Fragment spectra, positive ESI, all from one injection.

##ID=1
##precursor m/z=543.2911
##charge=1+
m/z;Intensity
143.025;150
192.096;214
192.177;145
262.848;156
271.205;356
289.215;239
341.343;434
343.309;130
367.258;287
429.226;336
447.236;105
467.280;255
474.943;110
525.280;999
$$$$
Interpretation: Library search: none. No confident formula. Losses from the precursor: H2O to 525.280, C6H8O6 to 367.258. Observed at 469 s.

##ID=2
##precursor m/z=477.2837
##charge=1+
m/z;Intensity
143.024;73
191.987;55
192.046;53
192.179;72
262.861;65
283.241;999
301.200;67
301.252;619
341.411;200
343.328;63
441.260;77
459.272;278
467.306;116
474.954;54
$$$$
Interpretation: Best ion formula, uncertain: C27H41O7+. This scan alone may not settle the call. Observed at 511 s.
Peak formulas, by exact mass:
283.241: C21H31+
301.200: C16H29O5+
301.252: C21H33O+
459.272: C27H39O6+ loss of H2O

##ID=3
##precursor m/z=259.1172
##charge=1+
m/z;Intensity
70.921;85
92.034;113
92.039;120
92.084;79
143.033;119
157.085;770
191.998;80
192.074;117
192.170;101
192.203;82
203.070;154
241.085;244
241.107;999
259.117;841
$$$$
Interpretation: Likely formula C12H18O6 ([M+H]+, ion C12H19O6+). Observed at 284 s.
Peak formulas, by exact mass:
157.085: C8H13O3+
241.107: C12H17O5+ loss of H2O
259.117: C12H19O6+ precursor

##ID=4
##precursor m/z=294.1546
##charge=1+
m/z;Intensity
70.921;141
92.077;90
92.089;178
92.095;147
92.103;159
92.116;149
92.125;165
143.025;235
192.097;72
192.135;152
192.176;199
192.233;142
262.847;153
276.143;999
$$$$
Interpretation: Best ion formula, uncertain: C12H24NO7+. Some main peaks are unassigned, so the spectrum may be mixed. Observed at 87 s.

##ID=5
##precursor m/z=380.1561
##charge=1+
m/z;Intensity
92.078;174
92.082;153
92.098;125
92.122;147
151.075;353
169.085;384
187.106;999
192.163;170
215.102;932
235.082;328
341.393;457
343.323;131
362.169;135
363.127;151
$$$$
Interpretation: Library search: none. No confident formula. Observed at 325 s.

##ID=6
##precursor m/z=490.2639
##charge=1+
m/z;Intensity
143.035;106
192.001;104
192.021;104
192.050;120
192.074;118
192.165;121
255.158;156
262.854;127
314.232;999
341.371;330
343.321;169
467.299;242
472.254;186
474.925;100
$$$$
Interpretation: Best ion formula, uncertain: C23H40NO10+. Observed at 428 s.
Peak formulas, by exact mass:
192.050: C6H10NO6+
255.158: C14H23O4+
314.232: C17H32NO4+
472.254: C23H38NO9+ loss of H2O

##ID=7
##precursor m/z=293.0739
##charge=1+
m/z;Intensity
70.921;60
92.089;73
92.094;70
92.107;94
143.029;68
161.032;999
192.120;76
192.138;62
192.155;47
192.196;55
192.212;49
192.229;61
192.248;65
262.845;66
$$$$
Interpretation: Best ion formula, uncertain: C11H14N2NaO6+. This ion alone may not settle the call. Observed at 90 s.
Peak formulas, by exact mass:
161.032: C6H6N2NaO2+

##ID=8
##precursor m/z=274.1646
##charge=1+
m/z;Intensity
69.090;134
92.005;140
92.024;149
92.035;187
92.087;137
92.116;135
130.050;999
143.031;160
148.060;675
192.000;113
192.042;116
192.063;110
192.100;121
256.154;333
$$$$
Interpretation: Likely formula C13H23NO5 ([M+H]+, ion C13H24NO5+). Observed at 475 s.
Peak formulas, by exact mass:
92.035: C2H6NO3+
130.050: C5H8NO3+
148.060: C5H10NO4+
192.100: C11H14NO2+ loss of C2H10O3
256.154: C13H22NO4+ loss of H2O
Structure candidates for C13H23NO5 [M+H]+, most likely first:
Glu-C8:0, CCCCCCCC(=O)NC(CCC(=O)O)C(=O)O 15%
other 85%

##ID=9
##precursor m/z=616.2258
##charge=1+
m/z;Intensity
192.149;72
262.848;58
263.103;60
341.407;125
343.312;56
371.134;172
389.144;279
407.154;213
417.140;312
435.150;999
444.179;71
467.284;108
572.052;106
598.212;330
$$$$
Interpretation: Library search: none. Tentative formulas, best first: C26H39N3O12P+ 0.41. Observed at 316 s.

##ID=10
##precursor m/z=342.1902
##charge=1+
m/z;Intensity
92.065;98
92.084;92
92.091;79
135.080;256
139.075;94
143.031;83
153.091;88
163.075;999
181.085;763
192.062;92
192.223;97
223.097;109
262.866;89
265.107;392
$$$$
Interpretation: Best ion formula, uncertain: C17H28NO6+. Observed at 310 s.
Peak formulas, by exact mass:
135.080: C9H11O+
139.075: C8H11O2+
153.091: C9H13O2+
163.075: C10H11O2+
181.085: C10H13O3+
223.097: C12H15O4+
265.107: C14H17O5+ loss of C3H11NO

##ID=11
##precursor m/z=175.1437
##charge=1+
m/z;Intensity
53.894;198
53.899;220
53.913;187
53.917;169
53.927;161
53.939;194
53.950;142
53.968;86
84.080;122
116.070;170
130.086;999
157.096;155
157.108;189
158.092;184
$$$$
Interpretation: Likely formula C8H18N2O2 ([M+H]+, ion C8H19N2O2+). Some main peaks are unassigned, so the spectrum may be mixed. Observed at 78 s.

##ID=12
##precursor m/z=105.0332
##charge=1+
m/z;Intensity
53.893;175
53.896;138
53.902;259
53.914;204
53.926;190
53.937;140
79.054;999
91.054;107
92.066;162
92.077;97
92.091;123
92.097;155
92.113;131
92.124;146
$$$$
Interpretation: Composition C7H5O+; not identified further. Possibly formed in the source. Some main peaks are unassigned, so the spectrum may be mixed. Observed at 195 s.

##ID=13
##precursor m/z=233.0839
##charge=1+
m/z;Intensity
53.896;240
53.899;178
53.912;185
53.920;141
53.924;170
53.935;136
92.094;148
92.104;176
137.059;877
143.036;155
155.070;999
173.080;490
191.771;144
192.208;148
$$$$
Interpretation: Best ion formula, uncertain: C10H17O4S+. Some main peaks are unassigned, so the spectrum may be mixed. Observed at 234 s.

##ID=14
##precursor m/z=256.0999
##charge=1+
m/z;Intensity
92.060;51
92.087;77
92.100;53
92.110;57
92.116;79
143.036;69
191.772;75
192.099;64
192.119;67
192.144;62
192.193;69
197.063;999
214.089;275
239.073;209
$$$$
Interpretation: Likely formula C12H17NO3S ([M+H]+, ion C12H18NO3S+). Observed at 331 s.
Peak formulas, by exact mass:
197.063: C10H13O2S+ loss of C2H5NO
214.089: C10H16NO2S+ loss of C2H2O
239.073: C12H15O3S+ loss of NH3

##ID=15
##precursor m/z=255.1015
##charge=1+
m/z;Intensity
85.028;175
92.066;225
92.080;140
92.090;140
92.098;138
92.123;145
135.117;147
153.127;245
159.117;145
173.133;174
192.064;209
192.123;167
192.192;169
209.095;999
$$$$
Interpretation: Likely formula C16H14O3 ([M+H]+, ion C16H15O3+). Some main peaks are unassigned, so the spectrum may be mixed. Observed at 473 s.

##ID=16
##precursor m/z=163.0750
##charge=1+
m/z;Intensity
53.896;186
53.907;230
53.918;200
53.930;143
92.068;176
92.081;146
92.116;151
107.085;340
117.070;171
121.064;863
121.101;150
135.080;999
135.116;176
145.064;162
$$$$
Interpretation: Likely formula C10H10O2 ([M+H]+, ion C10H11O2+). Observed at 443 s.
Peak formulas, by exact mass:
107.085: C8H11+ loss of C2O2
117.070: C9H9+ loss of CH2O2
121.064: C8H9O+ loss of C2H2O
135.080: C9H11O+ loss of CO
145.064: C10H9O+ loss of H2O

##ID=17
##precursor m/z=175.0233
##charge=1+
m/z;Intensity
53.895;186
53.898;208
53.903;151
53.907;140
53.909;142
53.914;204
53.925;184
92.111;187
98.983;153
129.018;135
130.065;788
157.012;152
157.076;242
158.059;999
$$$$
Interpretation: Best ion formula, uncertain: C6H7O6+. Some main peaks are unassigned, so the spectrum may be mixed. Observed at 81 s.

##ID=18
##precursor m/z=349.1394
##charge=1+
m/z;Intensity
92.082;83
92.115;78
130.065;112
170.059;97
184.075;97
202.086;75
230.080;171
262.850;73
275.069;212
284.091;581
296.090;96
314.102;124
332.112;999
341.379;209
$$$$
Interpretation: Best ion formula, uncertain: C17H21N2O6+. Observed at 114 s.
Peak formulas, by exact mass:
130.065: C9H8N+
170.059: C11H8NO+
184.075: C12H10NO+
202.086: C12H12NO2+
230.080: C13H12NO3+
284.091: C16H14NO4+ loss of CH7NO2
296.090: C17H14NO4+ loss of 2 H2O + NH3
314.102: C17H16NO5+ loss of H2O + NH3
332.112: C17H18NO6+ loss of NH3

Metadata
Species: Homo sapiens
Mass spectrometer: LTQ Orbitrap
Treatment: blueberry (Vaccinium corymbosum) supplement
Material: urine
Time: 120 min
Method: positive ionization, DDA, LTQ Orbitrap
Dataset: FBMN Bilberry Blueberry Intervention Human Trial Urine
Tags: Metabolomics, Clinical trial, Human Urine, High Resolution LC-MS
